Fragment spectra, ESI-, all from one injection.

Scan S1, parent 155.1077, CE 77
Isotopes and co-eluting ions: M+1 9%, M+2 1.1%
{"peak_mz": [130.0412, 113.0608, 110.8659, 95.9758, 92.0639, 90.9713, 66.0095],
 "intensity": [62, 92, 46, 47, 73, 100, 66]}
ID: Tentative composition C9H15O2-. Much of the strong signal is not assigned to this ion. Eluted at 3.7 min.

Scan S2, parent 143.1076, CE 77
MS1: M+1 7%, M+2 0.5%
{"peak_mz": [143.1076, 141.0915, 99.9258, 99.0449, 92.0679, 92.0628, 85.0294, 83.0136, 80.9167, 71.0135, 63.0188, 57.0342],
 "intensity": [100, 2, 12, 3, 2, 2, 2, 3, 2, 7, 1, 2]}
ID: Likely formula C8H16O2 ([M-H]-, ion C8H15O2-). Eluted at 4.4 min.

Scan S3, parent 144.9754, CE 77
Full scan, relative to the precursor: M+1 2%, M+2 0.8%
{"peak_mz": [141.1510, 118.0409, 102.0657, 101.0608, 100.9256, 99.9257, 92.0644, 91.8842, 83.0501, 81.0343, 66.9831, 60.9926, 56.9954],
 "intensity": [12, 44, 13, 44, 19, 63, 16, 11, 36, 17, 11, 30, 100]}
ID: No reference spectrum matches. Formula: undetermined. Eluted at 3.7 min.

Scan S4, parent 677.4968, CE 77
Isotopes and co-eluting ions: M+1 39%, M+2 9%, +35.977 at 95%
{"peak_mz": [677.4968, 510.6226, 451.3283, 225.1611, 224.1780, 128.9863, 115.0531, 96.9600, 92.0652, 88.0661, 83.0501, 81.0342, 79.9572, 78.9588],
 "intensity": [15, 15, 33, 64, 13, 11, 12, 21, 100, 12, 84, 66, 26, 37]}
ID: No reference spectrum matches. Formula: undetermined. By mass alone: 83.0501 C5H7O-, 81.0342 C5H5O-. Eluted at 2.9 min.

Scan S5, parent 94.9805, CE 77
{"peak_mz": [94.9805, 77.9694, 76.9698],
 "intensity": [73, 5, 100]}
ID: Likely inorganic or metal-containing ion. A better scan would help confirm this. (p = 0.78). Eluted at 4.5 min.

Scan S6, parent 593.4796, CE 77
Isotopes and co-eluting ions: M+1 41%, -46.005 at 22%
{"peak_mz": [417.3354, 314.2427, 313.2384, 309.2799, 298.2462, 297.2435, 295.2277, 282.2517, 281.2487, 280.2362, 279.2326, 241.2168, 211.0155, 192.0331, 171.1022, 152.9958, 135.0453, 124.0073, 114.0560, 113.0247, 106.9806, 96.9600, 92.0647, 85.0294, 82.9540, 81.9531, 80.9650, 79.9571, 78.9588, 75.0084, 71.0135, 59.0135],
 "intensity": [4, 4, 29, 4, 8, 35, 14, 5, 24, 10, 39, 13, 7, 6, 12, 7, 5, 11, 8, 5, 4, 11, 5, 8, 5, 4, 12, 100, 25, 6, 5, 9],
 "label": ["C27H45O3-", "", "C18H33O4-", "C20H37O2-", "", "C18H33O3-", "C18H31O3-", "", "C18H33O2-", "", "C18H31O2-", "C15H29O2-", "", "", "C9H15O3-", "", "C8H7O2-", "", "", "C5H5O3-", "", "", "", "C4H5O2-", "", "", "", "", "", "C2H3O3-", "C3H3O2-", "C2H3O2-"]}
ID: Tentative composition C36H65O6-. (p = 0.78). Eluted at 3.4 min.

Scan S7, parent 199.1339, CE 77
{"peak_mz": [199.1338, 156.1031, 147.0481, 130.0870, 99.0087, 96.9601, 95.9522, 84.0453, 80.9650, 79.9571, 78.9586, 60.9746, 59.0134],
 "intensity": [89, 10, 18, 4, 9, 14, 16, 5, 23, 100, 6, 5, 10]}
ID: Tentative composition C11H19O3-. The spectrum may be mixed. Eluted at 4.3 min.

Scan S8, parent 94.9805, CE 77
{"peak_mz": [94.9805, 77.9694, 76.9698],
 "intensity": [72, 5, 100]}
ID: Likely inorganic or metal-containing ion. A better scan would help confirm this. (p = 0.78). Eluted at 4.1 min.

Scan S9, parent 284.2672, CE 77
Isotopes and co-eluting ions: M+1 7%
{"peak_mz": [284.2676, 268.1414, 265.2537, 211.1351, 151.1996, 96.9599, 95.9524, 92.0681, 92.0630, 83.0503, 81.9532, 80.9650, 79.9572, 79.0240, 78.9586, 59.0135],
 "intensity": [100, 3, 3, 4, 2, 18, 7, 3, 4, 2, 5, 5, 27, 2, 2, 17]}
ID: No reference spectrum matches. Formula: undetermined. By mass alone: 83.0503 C5H7O-, 59.0135 C2H3O2-. Eluted at 3.7 min.

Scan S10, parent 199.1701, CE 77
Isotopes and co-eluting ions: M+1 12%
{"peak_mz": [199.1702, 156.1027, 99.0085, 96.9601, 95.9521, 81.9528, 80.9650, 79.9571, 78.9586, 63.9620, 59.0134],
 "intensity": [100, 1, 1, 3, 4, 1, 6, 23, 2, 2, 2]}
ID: Likely formula C12H24O2 ([M-H]-, ion C12H23O2-). Eluted at 4.1 min.

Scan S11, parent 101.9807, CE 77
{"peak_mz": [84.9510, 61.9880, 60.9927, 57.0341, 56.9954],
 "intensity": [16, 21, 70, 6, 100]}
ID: Likely salt cluster ion: HNO4Na-. (p = 0.96). Eluted at 2.9 min.

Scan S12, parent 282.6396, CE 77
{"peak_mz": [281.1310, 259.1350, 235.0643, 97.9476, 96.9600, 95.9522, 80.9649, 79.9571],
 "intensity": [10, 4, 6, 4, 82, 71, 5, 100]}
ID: Likely inorganic or metal-containing ion. (p = 0.80) The spectrum may be mixed. Eluted at 4.3 min.

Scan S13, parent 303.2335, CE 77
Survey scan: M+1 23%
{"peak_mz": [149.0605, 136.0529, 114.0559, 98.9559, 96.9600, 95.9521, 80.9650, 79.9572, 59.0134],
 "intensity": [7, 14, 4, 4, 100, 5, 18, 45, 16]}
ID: Tentative composition C20H31O2-. Much of the strong signal is not assigned to this ion. Eluted at 4.5 min.

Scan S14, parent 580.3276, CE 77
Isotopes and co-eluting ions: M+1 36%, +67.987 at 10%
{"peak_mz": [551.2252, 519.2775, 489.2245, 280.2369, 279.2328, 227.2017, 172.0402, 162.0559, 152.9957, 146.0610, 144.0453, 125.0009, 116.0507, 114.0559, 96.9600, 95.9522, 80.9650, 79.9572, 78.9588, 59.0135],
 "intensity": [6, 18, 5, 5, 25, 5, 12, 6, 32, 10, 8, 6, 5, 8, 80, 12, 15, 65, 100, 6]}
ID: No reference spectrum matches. Formula: undetermined. By mass alone: 116.0507 C8H6N-, 114.0559 C5H8NO2-, 59.0135 C2H3O2-. Eluted at 4.2 min.

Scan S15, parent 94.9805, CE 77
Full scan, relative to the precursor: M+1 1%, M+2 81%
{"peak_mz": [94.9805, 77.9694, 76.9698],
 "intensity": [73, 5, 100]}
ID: Likely inorganic or metal-containing ion. A better scan would help confirm this. (p = 0.78). Eluted at 3.4 min.

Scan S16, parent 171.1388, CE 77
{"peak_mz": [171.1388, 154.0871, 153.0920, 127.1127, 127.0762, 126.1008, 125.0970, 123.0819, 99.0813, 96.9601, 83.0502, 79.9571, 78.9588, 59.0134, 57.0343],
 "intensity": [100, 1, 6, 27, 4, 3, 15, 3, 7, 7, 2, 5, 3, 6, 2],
 "label": ["precursor", "", "", "C8H15O-", "C7H11O2-", "", "C8H13O-", "C8H11O-", "C6H11O-", "", "C5H7O-", "", "", "C2H3O2-", "C3H5O-"]}
ID: Tentative composition C10H19O2-. This spectrum alone may not be enough to confirm it. (p = 0.84) The spectrum may be mixed. Eluted at 4.4 min.

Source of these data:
Source given for the study: Mus musculus
Mass spectrometer: Thermo Q Exactive Orbitrap
Sample: chromatography: HILIC; Merck SeQuant ZIC-pHILIC (150 x 2.1mm,5um); material: Feces
Dataset: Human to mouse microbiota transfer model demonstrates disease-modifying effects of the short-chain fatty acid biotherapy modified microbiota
